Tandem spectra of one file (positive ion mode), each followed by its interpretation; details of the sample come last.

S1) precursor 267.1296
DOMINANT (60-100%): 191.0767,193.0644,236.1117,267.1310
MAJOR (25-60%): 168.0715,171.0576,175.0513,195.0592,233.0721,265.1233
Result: No annotation. Retention 2.6 min.

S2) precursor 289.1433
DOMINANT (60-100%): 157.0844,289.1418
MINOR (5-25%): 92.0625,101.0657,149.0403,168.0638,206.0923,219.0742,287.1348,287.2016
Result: Tentative composition C17H21O4+. Retention 2.7 min.
Fragment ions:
- 157.0844: C8H13O3+
- 289.1418: precursor

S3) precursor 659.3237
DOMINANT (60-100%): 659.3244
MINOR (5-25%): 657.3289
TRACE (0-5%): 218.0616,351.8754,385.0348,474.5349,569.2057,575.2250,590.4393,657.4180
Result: Tentative composition C27H56KO15+. This ion alone may not settle the call. Retention 2.9 min.

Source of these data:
Species: Homo sapiens
MS platform: maXis
Clinical group: healthy
Material: facial skin swab
Method: C18 reverse phase, ESI positive, maXis
Extract: ethanol-water 1:1
Study: Shiseido skin samples
Keywords: skin, beauty products
